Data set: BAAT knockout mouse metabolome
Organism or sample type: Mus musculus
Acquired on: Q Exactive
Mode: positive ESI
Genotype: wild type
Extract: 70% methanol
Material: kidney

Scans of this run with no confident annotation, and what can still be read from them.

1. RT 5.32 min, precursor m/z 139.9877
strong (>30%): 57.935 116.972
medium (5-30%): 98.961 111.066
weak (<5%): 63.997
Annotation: Reads as inorganic or metal-containing ion.

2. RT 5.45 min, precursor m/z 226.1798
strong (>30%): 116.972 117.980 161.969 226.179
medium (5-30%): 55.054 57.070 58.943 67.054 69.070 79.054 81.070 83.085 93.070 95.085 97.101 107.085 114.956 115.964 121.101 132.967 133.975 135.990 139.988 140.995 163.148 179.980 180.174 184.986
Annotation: Tentative composition C13H24NO2+. Some main peaks are unassigned, so the spectrum may be mixed.

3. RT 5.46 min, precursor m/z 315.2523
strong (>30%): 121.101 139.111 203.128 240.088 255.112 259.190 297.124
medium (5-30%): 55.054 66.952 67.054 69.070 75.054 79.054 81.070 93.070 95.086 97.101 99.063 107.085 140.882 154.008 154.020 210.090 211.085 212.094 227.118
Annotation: Likely Dibutyl sebacate, CCCCOC(=O)CCCCCCCCC(=O)OCCCC or a close isomer (C18H34O4, [M+H]+). Class: Fatty Acyls.
Candidates for C18H34O4 [M+H]+, with the chance of each: 0.33 Dibutyl sebacate, CCCCOC(=O)CCCCCCCCC(=O)OCCCC; 0.08 1-O-butyl 10-O-(2-methylpropyl) decanedioate, CCCCOC(=O)CCCCCCCCC(=O)OCC(C)C; 0.04 bis(2-methylpropyl) decanedioate, CC(C)COC(=O)CCCCCCCCC(=O)OCC(C)C; 0.55 not listed
Peak formulas, by exact mass: 259.190 C14H27O4+; 203.128 C10H19O4+; 139.111 C9H15O+; 121.101 C9H13+; 107.085 C8H11+; 97.101 C7H13+; 95.086 C7H11+; 93.070 C7H9+; 81.070 C6H9+; 79.054 C6H7+; 69.070 C5H9+; 67.054 C5H7+; 55.054 C4H7+

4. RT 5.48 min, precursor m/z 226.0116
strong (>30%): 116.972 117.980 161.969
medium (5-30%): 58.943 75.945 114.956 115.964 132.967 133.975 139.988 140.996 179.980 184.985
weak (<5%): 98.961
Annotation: Reads as inorganic or metal-containing ion.

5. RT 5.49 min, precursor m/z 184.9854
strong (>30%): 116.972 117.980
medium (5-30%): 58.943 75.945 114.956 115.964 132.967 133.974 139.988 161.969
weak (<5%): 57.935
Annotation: Reads as inorganic or metal-containing ion.

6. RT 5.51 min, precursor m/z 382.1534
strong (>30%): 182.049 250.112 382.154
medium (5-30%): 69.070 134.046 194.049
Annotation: Likely CSc1nc(NCC=C(C)C)c2ncn(C3OC(CO)C(O)C3O)c2n1 (C16H23N5O4S, [M+H]+). Class: Purine nucleosides.
Candidates for C16H23N5O4S [M+H]+, with the chance of each: 0.78 CSc1nc(NCC=C(C)C)c2ncn(C3OC(CO)C(O)C3O)c2n1; 0.22 not listed
Peak formulas, by exact mass: 382.154 C16H24N5O4S+ (precursor); 250.112 C11H16N5S+ (*n1cnc2c(NCC=C(C)C)nc(SC)nc21); 194.049 C7H8N5S+; 182.049 C6H8N5S+; 134.046 C5H4N5+; 69.070 C5H9+ (*CC=C(C)C)

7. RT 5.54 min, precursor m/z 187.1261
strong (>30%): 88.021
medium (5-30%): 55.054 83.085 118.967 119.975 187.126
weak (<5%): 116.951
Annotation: Likely 3-cyclohexyl-1,1-dimethylthiourea, CN(C)C(=S)NC1CCCCC1 (C9H18N2S, [M+H]+). Class: Thioureas.
Candidates for C9H18N2S [M+H]+, with the chance of each: 0.74 3-cyclohexyl-1,1-dimethylthiourea, CN(C)C(=S)NC1CCCCC1; 0.26 not listed
Peak formulas, by exact mass: 187.126 C9H19N2S+ (precursor); 88.021 C3H6NS+; 83.085 C6H11+ (*C1CCCCC1); 55.054 C4H7+

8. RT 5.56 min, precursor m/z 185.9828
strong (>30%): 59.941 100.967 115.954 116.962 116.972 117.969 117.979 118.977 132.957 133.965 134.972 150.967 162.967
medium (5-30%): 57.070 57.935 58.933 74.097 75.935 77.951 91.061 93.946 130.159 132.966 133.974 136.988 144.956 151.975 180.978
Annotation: Reads as inorganic or metal-containing ion.

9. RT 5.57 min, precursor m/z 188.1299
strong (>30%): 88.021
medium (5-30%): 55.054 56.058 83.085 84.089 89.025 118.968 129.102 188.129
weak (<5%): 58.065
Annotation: [M+H]+ of C9H18N2S; best candidate, uncertain: 3-cyclohexyl-1,1-dimethylthiourea, CN(C)C(=S)NC1CCCCC1. What was isolated is the M+1 isotope of that ion.

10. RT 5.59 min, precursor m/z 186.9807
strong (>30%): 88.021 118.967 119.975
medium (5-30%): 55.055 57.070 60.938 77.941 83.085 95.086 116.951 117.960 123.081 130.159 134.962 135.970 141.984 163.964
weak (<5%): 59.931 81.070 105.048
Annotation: Reads as inorganic or metal-containing ion.

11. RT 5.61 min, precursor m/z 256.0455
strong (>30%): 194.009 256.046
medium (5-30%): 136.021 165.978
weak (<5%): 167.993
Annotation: Likely 2-[2-(1,3-benzothiazol-2-ylsulfanyl)ethoxy]ethanol, OCCOCCSc1nc2ccccc2s1 (C11H13NO2S2, [M+H]+). Class: Benzothiazoles.
Candidates for C11H13NO2S2 [M+H]+, with the chance of each: 0.79 2-[2-(1,3-benzothiazol-2-ylsulfanyl)ethoxy]ethanol, OCCOCCSc1nc2ccccc2s1; 0.21 not listed
Peak formulas, by exact mass: 256.046 C11H14NO2S2+ (precursor); 194.009 C9H8NS2+ (*CCSc1nc2ccccc2s1); 167.993 C7H6NS2+ (*Sc1nc2ccccc2s1); 165.978 C7H4NS2+ (*Sc1nc2ccccc2s1); 136.021 C7H6NS+ (*c1nc2ccccc2s1)

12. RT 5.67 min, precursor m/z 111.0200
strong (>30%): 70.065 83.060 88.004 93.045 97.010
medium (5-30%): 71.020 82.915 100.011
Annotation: No annotation.

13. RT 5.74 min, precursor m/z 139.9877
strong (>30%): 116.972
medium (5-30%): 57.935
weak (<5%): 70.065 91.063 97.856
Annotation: Reads as inorganic or metal-containing ion. This scan alone may not settle the call.

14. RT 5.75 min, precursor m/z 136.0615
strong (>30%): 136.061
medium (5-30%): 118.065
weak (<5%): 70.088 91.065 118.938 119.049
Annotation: Tentative composition C5H6N5+.

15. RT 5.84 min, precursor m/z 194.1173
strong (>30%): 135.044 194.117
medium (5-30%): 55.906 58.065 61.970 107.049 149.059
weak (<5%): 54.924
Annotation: [M]+ of C11H16NO2; best candidate, uncertain: (4-carboxyphenyl)methyl-trimethylazanium, C[N+](C)(C)Cc1ccc(C(=O)O)cc1.
Candidates for C11H16NO2 [M]+, with the chance of each: 0.56 (4-carboxyphenyl)methyl-trimethylazanium, C[N+](C)(C)Cc1ccc(C(=O)O)cc1; 0.06 (3-carboxyphenyl)methyl-trimethylazanium, C[N+](C)(C)Cc1cccc(C(=O)O)c1; 0.38 not listed
Peak formulas, by exact mass: 194.117 C11H16NO2+ (precursor); 149.059 C9H9O2+; 135.044 C8H7O2+; 107.049 C7H7O+; 58.065 C3H8N+

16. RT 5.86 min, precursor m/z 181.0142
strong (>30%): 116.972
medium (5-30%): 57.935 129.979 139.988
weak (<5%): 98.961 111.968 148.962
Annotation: Reads as inorganic or metal-containing ion.

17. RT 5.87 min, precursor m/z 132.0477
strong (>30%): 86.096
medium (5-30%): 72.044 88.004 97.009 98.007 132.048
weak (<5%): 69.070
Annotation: Low-mass fragments fit 72.044 C3H6NO+.

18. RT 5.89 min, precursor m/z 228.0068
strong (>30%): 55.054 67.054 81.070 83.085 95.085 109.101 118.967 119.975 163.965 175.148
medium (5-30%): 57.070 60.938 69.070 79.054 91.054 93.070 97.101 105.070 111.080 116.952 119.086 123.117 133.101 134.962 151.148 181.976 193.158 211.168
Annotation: Reads as inorganic or metal-containing ion. This scan alone may not settle the call.

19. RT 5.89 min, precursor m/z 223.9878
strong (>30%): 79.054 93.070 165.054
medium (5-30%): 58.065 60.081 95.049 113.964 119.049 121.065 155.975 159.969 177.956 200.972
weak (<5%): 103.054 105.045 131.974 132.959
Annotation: Reads as inorganic or metal-containing ion. This scan alone may not settle the call.
